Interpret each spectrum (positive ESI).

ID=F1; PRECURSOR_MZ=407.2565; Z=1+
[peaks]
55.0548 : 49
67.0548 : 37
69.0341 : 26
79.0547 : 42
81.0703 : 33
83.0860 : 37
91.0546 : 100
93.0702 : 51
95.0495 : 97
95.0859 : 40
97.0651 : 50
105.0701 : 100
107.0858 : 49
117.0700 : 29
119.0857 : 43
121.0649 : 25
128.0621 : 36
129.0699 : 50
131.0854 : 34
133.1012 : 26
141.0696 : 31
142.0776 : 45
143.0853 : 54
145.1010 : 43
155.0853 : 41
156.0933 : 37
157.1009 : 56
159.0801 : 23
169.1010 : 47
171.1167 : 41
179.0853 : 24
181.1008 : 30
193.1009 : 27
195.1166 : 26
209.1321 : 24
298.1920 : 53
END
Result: Tentative formulas, best first: C27H35O3+ (95% of fragment height). If C27H35O3+: fragments: 209.1321 C16H17+, 195.1166 C15H15+, 193.1009 C15H13+, 181.1008 C14H13+, 179.0853 C14H11+, 171.1167 C13H15+, 169.1010 C13H13+, 159.0801 C11H11O+, 157.1009 C12H13+, 155.0853 C12H11+, 145.1010 C11H13+, 143.0853 C11H11+, 141.0696 C11H9+, 133.1012 C10H13+, 131.0854 C10H11+, 129.0699 C10H9+, 121.0649 C8H9O+, 119.0857 C9H11+, 117.0700 C9H9+, 107.0858 C8H11+, 105.0701 C8H9+, 97.0651 C6H9O+, 95.0859 C7H11+, 95.0495 C6H7O+, 93.0702 C7H9+, 91.0546 C7H7+, 83.0860 C6H11+, 81.0703 C6H9+, 79.0547 C6H7+, 69.0341 C4H5O+, 67.0548 C5H7+, 55.0548 C4H7+. Eluted at 858 s.

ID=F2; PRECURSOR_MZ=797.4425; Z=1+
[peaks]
61.0290 : 4 [C2H5O2+]
67.0548 : 4 [C5H7+]
69.0340 : 3 [C4H5O+]
73.0289 : 2 [C3H5O2+]
79.0547 : 5 [C6H7+]
81.0704 : 4 [C6H9+]
85.0289 : 2 [C4H5O2+]
86.0968 : 4
91.0546 : 6 [C7H7+]
93.0703 : 5 [C7H9+]
95.0495 : 2 [C6H7O+]
95.0859 : 2 [C7H11+]
97.0288 : 3 [C5H5O2+]
105.0701 : 4 [C8H9+]
107.0856 : 3 [C8H11+]
117.0699 : 3 [C9H9+]
119.0856 : 3 [C9H11+]
124.9999 : 3
131.0855 : 3 [C10H11+]
145.1009 : 3 [C11H13+]
184.0732 : 8 [C9H12O4+•]
275.2001 : 3 [C18H27O2+]
315.1927 : 4 [C18H28NaO3+]
505.2401 : 52 [C25H38NaO9+]
533.2714 : 24 [C27H42NaO9+]
635.3915 : 2 [C37H56NaO7+]
797.4435 : 100 [C43H66NaO12+ precursor]
END
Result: [M+Na]+ of C43H66O12; a weak lead is arabidopside A, CCC=CCC1C(=O)C=CC1CCCCCCCC(=O)OCC(COC1OC(CO)C(O)C(O)C1O)OC(=O)CCCCCC1C=CC(=O)C1CC=CCC or something close to it. Eluted at 868 s.
Candidates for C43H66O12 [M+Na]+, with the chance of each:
- arabidopside A, CCC=CCC1C(=O)C=CC1CCCCCCCC(=O)OCC(COC1OC(CO)C(O)C(O)C1O)OC(=O)CCCCCC1C=CC(=O)C1CC=CCC 29%
- CCC=CCC1C(=O)C=CC1CCCCCCCC(=O)OC(COC(=O)CCCCCC1C=CC(=O)C1CC=CCC)COC1OC(CO)C(O)C(O)C1O (in silico) 4%
- something else 67%

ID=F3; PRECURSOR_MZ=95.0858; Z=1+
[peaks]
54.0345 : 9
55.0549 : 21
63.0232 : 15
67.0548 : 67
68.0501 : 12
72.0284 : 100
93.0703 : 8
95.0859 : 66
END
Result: Tentative composition C7H11+. Eluted at 856 s.

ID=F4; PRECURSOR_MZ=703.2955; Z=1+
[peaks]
184.0729 : 21 [C7H10N3O3+]
195.0914 : 17 [C13H11N2+]
196.0994 : 19 [C13H12N2+•]
197.1072 : 14 [C13H13N2+]
207.0914 : 18 [C14H11N2+]
208.0993 : 15 [C14H12N2+•]
209.1069 : 47 [C14H13N2+]
210.1151 : 16 [C14H14N2+•]
211.1227 : 21 [C14H15N2+]
221.1069 : 25 [C15H13N2+]
222.1149 : 21 [C15H14N2+•]
223.1225 : 51 [C15H15N2+]
224.1304 : 29 [C15H16N2+•]
225.1383 : 25 [C15H17N2+]
235.1226 : 15 [C16H15N2+]
237.1382 : 45
238.1461 : 15 [C16H18N2+•]
239.1538 : 16
253.1332 : 19 [C16H17N2O+]
265.1328 : 21
267.1485 : 15
286.1334 : 12 [C19H16N3+]
314.1647 : 14 [C21H20N3+]
325.1546 : 22 [C19H21N2O3+]
490.2324 : 16 [C25H34N2O8+•]
491.2403 : 16 [C25H35N2O8+]
523.2326 : 19
541.2429 : 20
551.2269 : 21
569.2386 : 40
583.2536 : 28
601.2646 : 100 [C30H39N3O10+•]
611.2493 : 37
629.2593 : 55
643.2748 : 76
671.2690 : 22
END
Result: Tentative composition C37H43N4O10+. Eluted at 852 s.

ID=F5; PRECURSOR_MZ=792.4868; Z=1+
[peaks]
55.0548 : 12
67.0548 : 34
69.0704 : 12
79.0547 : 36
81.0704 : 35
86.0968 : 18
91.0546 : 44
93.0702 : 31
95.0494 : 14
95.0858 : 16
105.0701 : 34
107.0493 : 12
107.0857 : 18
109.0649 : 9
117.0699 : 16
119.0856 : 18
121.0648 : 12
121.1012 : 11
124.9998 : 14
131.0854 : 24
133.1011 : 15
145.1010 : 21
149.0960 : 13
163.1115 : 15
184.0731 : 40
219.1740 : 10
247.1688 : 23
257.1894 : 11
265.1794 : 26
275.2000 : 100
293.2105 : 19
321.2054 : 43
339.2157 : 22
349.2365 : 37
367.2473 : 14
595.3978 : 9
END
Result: Fragments with one fitting formula: 145.1010 C11H13+, 133.1011 C10H13+, 131.0854 C10H11+, 121.1012 C9H13+, 121.0648 C8H9O+, 119.0856 C9H11+, 117.0699 C9H9+, 109.0649 C7H9O+, 107.0857 C8H11+, 107.0493 C7H7O+, 105.0701 C8H9+, 95.0858 C7H11+, 95.0494 C6H7O+, 93.0702 C7H9+, 91.0546 C7H7+, 86.0968 C5H12N+, 81.0704 C6H9+, 79.0547 C6H7+, 69.0704 C5H9+, 67.0548 C5H7+, 55.0548 C4H7+. Often a marker: 91.0546 (benzyl or tropylium); isomers are possible. Eluted at 868 s.

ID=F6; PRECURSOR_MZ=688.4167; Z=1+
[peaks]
60.0814 : 6 [C3H10N+]
71.0735 : 7
86.0969 : 37 [C5H12N+]
98.9845 : 10
124.9999 : 33
184.0732 : 100
END
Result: Tentative composition C33H64NNaO10P+. Likely class: Glycerophospholipids. Eluted at 865 s.

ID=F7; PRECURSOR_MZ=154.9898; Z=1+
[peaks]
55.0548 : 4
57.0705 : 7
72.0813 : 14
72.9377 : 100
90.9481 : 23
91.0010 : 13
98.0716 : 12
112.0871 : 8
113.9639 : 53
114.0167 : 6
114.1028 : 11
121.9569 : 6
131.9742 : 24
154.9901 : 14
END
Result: Reads as iron adduct ion (FeC4H7N2O+). Eluted at 862 s.

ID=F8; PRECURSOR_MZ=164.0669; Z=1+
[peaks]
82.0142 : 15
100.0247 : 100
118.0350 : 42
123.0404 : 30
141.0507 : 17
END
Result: Reads as magnesium adduct ion (MgC6H10N3O+). Eluted at 856 s.

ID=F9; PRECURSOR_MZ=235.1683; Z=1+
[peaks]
57.0705 : 50 [C4H9+]
123.0440 : 3 [C7H7O2+]
179.1064 : 23 [C11H15O2+]
235.1689 : 100 [C15H23O2+ precursor]
END
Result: Tentatively 3,5-Ditert-butyl-4-hydroxybenzaldehyde, CC(C)(C)c1cc(C=O)cc(C(C)(C)C)c1O (C15H22O2, [M+H]+). Eluted at 866 s.
Candidates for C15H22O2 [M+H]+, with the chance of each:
- 3,5-Ditert-butyl-4-hydroxybenzaldehyde, CC(C)(C)c1cc(C=O)cc(C(C)(C)C)c1O 60%
- 3,5-Di-tert-butylsalicylaldehyde, CC(C)(C)c1cc(C=O)c(O)c(C(C)(C)C)c1 6%
- something else 34%

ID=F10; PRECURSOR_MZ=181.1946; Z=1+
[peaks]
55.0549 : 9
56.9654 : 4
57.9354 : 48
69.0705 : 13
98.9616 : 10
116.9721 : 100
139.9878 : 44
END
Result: Fragments with one fitting formula: 69.0705 C5H9+, 55.0549 C4H7+. Eluted at 859 s.

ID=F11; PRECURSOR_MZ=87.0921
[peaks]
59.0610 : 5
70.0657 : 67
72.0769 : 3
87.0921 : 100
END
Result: Losses from the precursor: NH3 to 70.0657. Fragments with one fitting formula: 70.0657 C4H8N+, 59.0610 C2H7N2+. Often a marker: 70.0657 (proline immonium); isomers are possible. Eluted at 867 s.

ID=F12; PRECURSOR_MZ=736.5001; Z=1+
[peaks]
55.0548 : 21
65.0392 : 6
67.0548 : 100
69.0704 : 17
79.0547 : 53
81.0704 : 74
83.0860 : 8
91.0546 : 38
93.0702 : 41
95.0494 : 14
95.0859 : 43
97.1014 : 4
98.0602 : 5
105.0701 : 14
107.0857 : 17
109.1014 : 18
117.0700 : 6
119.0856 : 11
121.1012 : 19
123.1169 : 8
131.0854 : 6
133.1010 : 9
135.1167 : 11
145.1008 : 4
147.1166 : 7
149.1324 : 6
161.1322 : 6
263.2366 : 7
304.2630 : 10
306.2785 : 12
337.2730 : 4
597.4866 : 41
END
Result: Fragments with one fitting formula: 161.1322 C12H17+, 149.1324 C11H17+, 147.1166 C11H15+, 135.1167 C10H15+, 133.1010 C10H13+, 131.0854 C10H11+, 123.1169 C9H15+, 121.1012 C9H13+, 119.0856 C9H11+, 117.0700 C9H9+, 109.1014 C8H13+, 107.0857 C8H11+, 105.0701 C8H9+, 98.0602 C5H8NO+, 95.0859 C7H11+, 95.0494 C6H7O+, 93.0702 C7H9+, 91.0546 C7H7+, 83.0860 C6H11+, 81.0704 C6H9+, 79.0547 C6H7+, 69.0704 C5H9+, 67.0548 C5H7+, 65.0392 C5H5+, 55.0548 C4H7+. Often a marker: 91.0546 (benzyl or tropylium); isomers are possible. Eluted at 857 s.

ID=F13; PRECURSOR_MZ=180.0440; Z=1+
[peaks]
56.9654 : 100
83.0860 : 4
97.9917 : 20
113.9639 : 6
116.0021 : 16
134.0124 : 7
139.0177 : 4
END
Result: Reads as calcium adduct ion (CaC6H10N3O+). Eluted at 859 s.

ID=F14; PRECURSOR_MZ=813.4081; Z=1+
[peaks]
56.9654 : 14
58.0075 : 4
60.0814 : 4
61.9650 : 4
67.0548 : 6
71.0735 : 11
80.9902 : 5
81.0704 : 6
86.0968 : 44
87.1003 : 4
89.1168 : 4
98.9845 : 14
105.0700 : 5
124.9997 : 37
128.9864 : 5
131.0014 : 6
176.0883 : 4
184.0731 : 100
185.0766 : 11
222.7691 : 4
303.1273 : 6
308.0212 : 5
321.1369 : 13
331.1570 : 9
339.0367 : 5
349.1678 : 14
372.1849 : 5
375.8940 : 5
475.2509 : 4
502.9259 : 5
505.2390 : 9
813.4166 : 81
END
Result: Fragments with one fitting formula: 105.0700 C8H9+, 86.0968 C5H12N+, 81.0704 C6H9+, 67.0548 C5H7+. Eluted at 868 s.

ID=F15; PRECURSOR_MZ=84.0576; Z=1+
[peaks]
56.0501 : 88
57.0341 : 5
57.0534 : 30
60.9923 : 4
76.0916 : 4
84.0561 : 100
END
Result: Likely formula C3H5N3 ([M+H]+, ion C3H6N3+). Eluted at 864 s.

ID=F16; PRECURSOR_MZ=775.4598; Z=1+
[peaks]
55.0549 : 17 [C4H7+]
67.0548 : 43 [C5H7+]
69.0704 : 15 [C5H9+]
79.0547 : 43 [C6H7+]
81.0704 : 40 [C6H9+]
91.0546 : 51 [C7H7+]
93.0702 : 44 [C7H9+]
95.0495 : 22 [C6H7O+]
95.0858 : 23 [C7H11+]
105.0701 : 44 [C8H9+]
107.0494 : 12 [C7H7O+]
107.0857 : 23 [C8H11+]
109.0650 : 11 [C7H9O+]
117.0701 : 20 [C9H9+]
119.0856 : 26 [C9H11+]
121.0648 : 13 [C8H9O+]
121.1012 : 12 [C9H13+]
129.0700 : 9 [C10H9+]
131.0854 : 26 [C10H11+]
133.1012 : 15 [C10H13+]
145.1010 : 21 [C11H13+]
149.0960 : 14 [C10H13O+]
159.1167 : 13 [C12H15+]
163.1115 : 15 [C11H15O+]
184.0730 : 10 [C9H12O4+•]
219.1741 : 11 [C15H23O+]
229.1583 : 9 [C16H21O+]
247.1690 : 26 [C16H23O2+]
257.1895 : 13
265.1794 : 29 [C16H25O3+]
275.2000 : 100
293.2105 : 14
321.2056 : 29 [C19H29O4+]
339.2160 : 20 [C19H31O5+]
349.2368 : 25 [C21H33O4+]
367.2469 : 11
END
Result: Tentative composition C43H67O12+. This ion alone may not settle the call. Eluted at 866 s.

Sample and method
Organism: Arabidopsis thaliana
Mass spectrometer: Q Exactive
Time: 1 h after wounding
Treatment: wounding
Method: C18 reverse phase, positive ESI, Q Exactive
Genotype: wild type (Col)
Material: leaves
Extract: methanol-water (1:1)
Setting: ambient light
Title: Athaliana WT mutant 0-6h positive mode
Repository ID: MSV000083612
